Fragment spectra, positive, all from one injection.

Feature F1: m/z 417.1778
Less abundant | 97.0766 [C5H9N2+], 110.0724 [C5H8N3+], 129.1033 [C6H13N2O+], 136.0758 [C8H10NO+], 144.0811 [C10H10N+], 160.0969, 169.0949, 170.0603 [C11H8NO+], 173.0897, 187.0898, 199.1088 [C9H15N2O3+], 201.1252, 211.1155, 245.1143 [C10H17N2O5+], 284.1347, 320.1279, 328.1766
Abundant | 125.0710 [C6H9N2O+], 159.0931 [C10H11N2+], 229.1565, 256.1465 [C15H18N3O+], 303.0984 [C15H15N2O5+]
Assignment: Tentatively O=C(O)CC(NC(=O)C(Cc1c[nH]c2ccccc12)NC(=O)C1CCCN1)C(=O)O or a related isomer (C20H24N4O6, [M+H]+). A better scan would help confirm this. Eluted at 128 s.
Possible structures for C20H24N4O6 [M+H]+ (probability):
O=C(O)CC(NC(=O)C(Cc1c[nH]c2ccccc12)NC(=O)C1CCCN1)C(=O)O, p=69%
something else, p=31%

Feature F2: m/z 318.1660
Less abundant | 84.0452 [C4H6NO+], 84.0823 [C5H10N+], 120.0818 [C8H10N+], 125.0718 [C6H9N2O+], 129.1046, 130.0642 [C9H8N+], 130.0868 [C6H12NO2+], 132.0822 [C9H10N+], 142.0872 [C7H12NO2+], 147.1147 [C6H15N2O2+], 153.1039 [C8H13N2O+], 173.1283 [C8H17N2O2+], 182.0991, 188.0660 [C6H10N3O4+], 217.1342, 226.1557 [C11H20N3O2+], 255.1126, 301.1732
Abundant | 181.0985 [C9H13N2O2+], 227.1194, 244.1661 [C11H22N3O3+], 300.1715
Assignment: Likely formula C13H23N3O6 ([M+H]+, ion C13H24N3O6+). A better scan would help confirm this. Eluted at 131 s.

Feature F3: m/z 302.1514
Low abundance | 112.0762 [C6H10NO+], 131.0676, 142.0654 [C10H8N+], 143.0477, 154.0445, 160.0751 [C10H10NO+], 189.0763, 205.0995 [C11H13N2O2+], 231.1047
Less abundant | 113.1082 [C6H13N2+], 118.0642 [C8H8N+], 129.1051, 132.0805 [C9H10N+], 141.1030 [C7H13N2O+], 159.0918 [C10H11N2+], 169.0741, 169.0987 [C8H13N2O2+], 170.0598 [C11H8NO+], 195.0912 [C13H11N2+]
Abundant | 130.0665 [C9H8N+], 146.0608 [C9H8NO+], 188.0719 [C11H10NO2+]
Assignment: Likely formula C16H19N3O3 ([M+H]+, ion C16H20N3O3+). Class: Carboxylic acids and derivatives. Eluted at 145 s.
Possible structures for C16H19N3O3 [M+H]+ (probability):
prolyltryptophan, O=C(O)C(Cc1c[nH]c2ccccc12)NC(=O)C1CCCN1, p=37%
something else, p=63%

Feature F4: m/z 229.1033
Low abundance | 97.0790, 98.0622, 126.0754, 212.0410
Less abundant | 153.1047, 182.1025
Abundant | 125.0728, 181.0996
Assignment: Ion formula C10H17N2O2S+; adduct and structure open. Eluted at 151 s.

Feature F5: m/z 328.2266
Low abundance | 84.0453, 84.0826, 98.0619 [C5H8NO+], 110.0715 [C5H8N3+], 130.0505, 140.0718, 169.1336 [C9H17N2O+], 170.0622, 184.1560, 185.1646 [C10H21N2O+], 197.1307, 211.1454 [C11H19N2O2+], 213.0887, 215.1427 [C15H19O+], 231.1634, 244.1313, 283.0263
Less abundant | 86.0976 [C5H12N+], 116.0723 [C5H10NO2+], 183.1510 [C10H19N2O+], 230.1604
Abundant | 229.1574
Assignment: Tentatively Diprotin B, CC(C)CC(NC(=O)C1CCCN1C(=O)C(N)C(C)C)C(=O)O or a related isomer (C16H29N3O4, [M+H]+). Eluted at 158 s.
Possible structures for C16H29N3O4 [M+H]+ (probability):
Diprotin B, CC(C)CC(NC(=O)C1CCCN1C(=O)C(N)C(C)C)C(=O)O, p=26%
CCC(C)C(NC(=O)C1CCCN1C(=O)C(N)C(C)C)C(=O)O, p=14%
something else, p=60%

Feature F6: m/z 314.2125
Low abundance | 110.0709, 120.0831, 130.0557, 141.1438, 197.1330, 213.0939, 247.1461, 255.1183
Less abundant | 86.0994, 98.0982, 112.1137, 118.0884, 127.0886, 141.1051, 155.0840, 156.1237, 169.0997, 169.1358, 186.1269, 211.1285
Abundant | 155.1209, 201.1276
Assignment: Small ions: 112.1137 C7H14N+, 98.0982 C6H12N+. No formula scored well. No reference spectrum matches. Eluted at 177 s.

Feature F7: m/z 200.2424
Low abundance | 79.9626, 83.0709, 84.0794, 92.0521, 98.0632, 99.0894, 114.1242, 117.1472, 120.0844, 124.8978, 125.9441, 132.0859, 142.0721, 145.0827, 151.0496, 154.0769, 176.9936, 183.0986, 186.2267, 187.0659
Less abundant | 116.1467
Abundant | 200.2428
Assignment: No formula scored well. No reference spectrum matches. Eluted at 203 s.

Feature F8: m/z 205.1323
Low abundance | 105.0346 [C7H5O+], 118.9668, 119.0752, 130.0656 [C9H8N+], 132.0795 [C9H10N+], 135.0892, 144.0230, 144.1154, 155.0634, 168.0687, 175.0380, 186.1003, 199.0522
Less abundant | 84.9628, 105.0693 [C8H9+], 115.0536 [C9H7+], 117.0688 [C9H9+], 118.0631, 128.0540, 143.0757, 145.0848
Abundant | 144.0813 [C10H10N+]
Assignment: Best ion formula, uncertain: C12H17N2O+. Eluted at 226 s.

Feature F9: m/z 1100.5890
Low abundance | 252.1401, 399.2047, 577.3090, 610.3526
Less abundant | 217.1389, 230.1174, 245.1319, 263.1430 [C19H19O+], 337.2288, 360.1971, 366.2232, 440.2514, 596.3336, 609.3484, 839.4584, 871.4809, 872.4837
Abundant | 365.2242, 594.3322, 595.3336, 838.4553, 1100.5895 [C55H78N11O13+ (precursor)]
Assignment: Ion formula C55H78N11O13+; adduct and structure open. Eluted at 233 s.

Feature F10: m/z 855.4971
Low abundance | 169.1354 [C9H17N2O+], 195.1134, 199.1092 [C9H15N2O3+], 299.1818, 362.1994, 369.2502, 395.2652, 398.2455, 459.2605, 478.3055, 593.3724
Less abundant | 197.1295 [C10H17N2O2+], 263.1398 [C14H19N2O3+], 296.1982, 298.1769, 361.1953, 397.2459, 468.3190, 497.3171, 855.4963 [C43H67N8O10+ (precursor)]
Abundant | 360.1921, 496.3136
Assignment: Tentatively CC(C)C(NC(=O)C(NC(=O)C1CCCN1C(=O)C(N)C(C)O)C(C)C)C(=O)NC(C(=O)N1CCCC1C(=O)N1CCCC1C(=O)NC(Cc1ccccc1)C(=O)O)C(C)C or a related isomer (C43H66N8O10, [M+H]+). Class: Polypeptides. Eluted at 237 s.
Possible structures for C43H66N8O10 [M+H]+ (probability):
CC(C)C(NC(=O)C(NC(=O)C1CCCN1C(=O)C(N)C(C)O)C(C)C)C(=O)NC(C(=O)N1CCCC1C(=O)N1CCCC1C(=O)NC(Cc1ccccc1)C(=O)O)C(C)C, p=61%
something else, p=39%

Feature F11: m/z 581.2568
Low abundance | 102.0554 [C4H8NO2+], 120.0801, 138.0523, 188.0695, 219.1095, 229.1528, 235.1058, 237.1200, 263.1378, 326.2049, 335.1729, 337.1342, 360.1929, 383.1768, 434.2502, 435.1934
Less abundant | 382.1723, 482.2412
Abundant | 334.1729, 434.1873, 481.2405, 581.2545 [C28H38N4NaO8+ (precursor)]
Assignment: Likely formula C28H38N4O8 ([M+Na]+, ion C28H38N4NaO8+). Another ion of the same compound would help confirm this. Eluted at 239 s.

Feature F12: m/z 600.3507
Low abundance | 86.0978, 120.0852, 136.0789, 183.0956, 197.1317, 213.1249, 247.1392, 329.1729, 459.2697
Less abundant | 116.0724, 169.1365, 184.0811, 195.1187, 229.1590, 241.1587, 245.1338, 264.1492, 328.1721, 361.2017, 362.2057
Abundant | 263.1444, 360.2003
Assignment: Small ions: 116.0724 C5H10NO2+, 86.0978 C5H12N+. Ranked ion formulas (unconfirmed): C29H55NNaO8S+ 0.11. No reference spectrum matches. Eluted at 257 s.

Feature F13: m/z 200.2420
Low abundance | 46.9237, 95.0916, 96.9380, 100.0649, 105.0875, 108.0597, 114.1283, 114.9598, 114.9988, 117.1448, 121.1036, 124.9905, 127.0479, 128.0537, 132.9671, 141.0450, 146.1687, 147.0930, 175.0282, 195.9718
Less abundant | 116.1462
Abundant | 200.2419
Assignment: No formula scored well. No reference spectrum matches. Eluted at 267 s.

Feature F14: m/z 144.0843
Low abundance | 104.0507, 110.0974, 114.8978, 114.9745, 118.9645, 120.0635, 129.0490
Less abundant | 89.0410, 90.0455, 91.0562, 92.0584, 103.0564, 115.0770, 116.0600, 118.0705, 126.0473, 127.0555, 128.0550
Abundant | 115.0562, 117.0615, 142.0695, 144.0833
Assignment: Ranked ion formulas (unconfirmed): C7H14NS+ 0.84. The first would be C7H13NS as [M+H]+. Under C7H14NS+: assigned ions: 118.0705 C5H12NS+, 115.0562 C6H11S+, 110.0974 C7H12N+, 103.0564 C5H11S+, 91.0562 C4H11S+, 89.0410 C4H9S+. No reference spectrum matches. Eluted at 270 s.

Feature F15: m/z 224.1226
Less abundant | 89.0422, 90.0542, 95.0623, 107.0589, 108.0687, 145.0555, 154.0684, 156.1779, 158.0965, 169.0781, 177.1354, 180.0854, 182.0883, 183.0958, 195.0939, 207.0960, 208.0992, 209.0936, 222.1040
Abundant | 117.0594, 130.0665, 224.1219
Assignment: Precursor loses NH3 to 207.0960. Ranked ion formulas (unconfirmed): C11H18N3S+ 0.85. The first would be C11H17N3S as [M+H]+. Under C11H18N3S+: fragments: 207.0960 C11H15N2S+, 195.0939 C10H15N2S+, 183.0958 C9H15N2S+, 180.0854 C10H14NS+, 169.0781 C8H13N2S+, 158.0965 C11H12N+, 154.0684 C8H12NS+, 130.0665 C9H8N+, 107.0589 C6H7N2+, 95.0623 C5H7N2+, 89.0422 C4H9S+. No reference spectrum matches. Eluted at 275 s.

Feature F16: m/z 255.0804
Low abundance | 97.0961, 98.9994 [C3H3N2S+], 105.0808, 125.0654, 137.0642, 165.0157, 179.0845, 181.1365, 183.1372, 196.1750, 205.0540
Less abundant | 123.1234, 154.0684 [C8H12NS+], 155.0695, 180.0669, 182.0840, 210.0804, 228.0917, 237.0684 [C11H13N2O2S+]
Abundant | 181.0784 [C9H13N2S+], 209.0751 [C10H13N2OS+], 227.0855 [C10H15N2O2S+]
Assignment: Best ion formula, uncertain: C11H15N2O3S+. Eluted at 284 s.

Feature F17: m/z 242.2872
Low abundance | 91.0811, 114.1316, 117.0748, 128.1474, 144.1694, 145.0835, 155.0661, 185.2132, 187.2316, 201.2449
Less abundant | 130.1606 [C8H20N+], 132.0836, 143.0777, 143.1650, 198.2256, 200.2402
Abundant | 100.1138 [C6H14N+], 142.1608 [C9H20N+], 144.0835, 184.2098, 186.2237 [C12H28N+], 242.2875
Assignment: Ion formula C16H36N+; adduct and structure open. A better scan would help confirm this. Eluted at 287 s.

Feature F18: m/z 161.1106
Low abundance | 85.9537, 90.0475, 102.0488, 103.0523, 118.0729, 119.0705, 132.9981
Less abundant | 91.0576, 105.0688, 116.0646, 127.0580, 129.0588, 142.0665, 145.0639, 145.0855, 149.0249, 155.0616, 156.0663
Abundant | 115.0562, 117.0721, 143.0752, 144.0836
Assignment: Precursor loses NH3 to 144.0836. Ranked ion formulas (unconfirmed): C7H17N2S+ 0.73. The first would be C7H16N2S as [M+H]+. Under C7H17N2S+: peaks explained: 144.0836 C7H14NS+, 117.0721 C6H13S+, 115.0562 C6H11S+, 91.0576 C4H11S+. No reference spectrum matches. Eluted at 294 s.

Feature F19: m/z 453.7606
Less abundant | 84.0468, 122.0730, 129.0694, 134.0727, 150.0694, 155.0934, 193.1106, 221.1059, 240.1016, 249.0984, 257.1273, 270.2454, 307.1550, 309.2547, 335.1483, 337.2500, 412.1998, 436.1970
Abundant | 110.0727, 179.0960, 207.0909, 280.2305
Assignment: No formula scored well. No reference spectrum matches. Eluted at 302 s.

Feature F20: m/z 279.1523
Low abundance | 91.0576, 142.0634, 146.0938, 155.0629, 201.0519
Less abundant | 117.0712 [C9H9+], 143.0742, 145.0849
Abundant | 144.0828 [C10H10N+]
Assignment: [M+H]+ of C18H18N2O; best candidate, uncertain: N-[2-(1H-indol-3-yl)ethyl]-2-phenylacetamide, O=C(Cc1ccccc1)NCCc1c[nH]c2ccccc12. A better scan would help confirm this. Eluted at 309 s.
Possible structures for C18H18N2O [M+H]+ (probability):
N-[2-(1H-indol-3-yl)ethyl]-2-phenylacetamide, O=C(Cc1ccccc1)NCCc1c[nH]c2ccccc12, p=58%
something else, p=42%

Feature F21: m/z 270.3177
Low abundance | 95.0846, 102.1283 [C6H16N+], 107.0682, 114.1340, 115.0418, 121.0758, 125.0271, 129.1095, 131.0570, 138.8614, 151.1510, 154.0376, 164.9894, 176.0271, 184.2056 [C12H26N+], 192.0328, 211.1427, 262.1045, 268.2058
Less abundant | 187.2261
Abundant | 186.2230 [C12H28N+], 270.3177 [C18H40N+ (precursor)]
Assignment: Best ion formula, uncertain: C18H40N+. A better scan would help confirm this. Eluted at 309 s.

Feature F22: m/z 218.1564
Low abundance | 51.9016, 77.0378 [C6H5+], 79.0545, 84.9668, 104.0557, 107.0873, 109.1181, 115.9815, 120.0846, 130.0642 [C9H8N+], 133.9235, 153.9375, 157.0817, 170.0910, 177.0515, 184.0275, 190.0789, 215.0800, 218.1572
Less abundant | 103.0570, 106.0736
Abundant | 105.0711 [C8H9+]
Assignment: Ion formula C14H20NO+; adduct and structure open. A better scan would help confirm this. Eluted at 312 s.

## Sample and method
Source given for the study: environmental samples
Mass spectrometer: maXis
Preparation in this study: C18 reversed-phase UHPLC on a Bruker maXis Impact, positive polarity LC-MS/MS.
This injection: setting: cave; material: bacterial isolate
Study: Cave Bacteria Metabolic Profiling
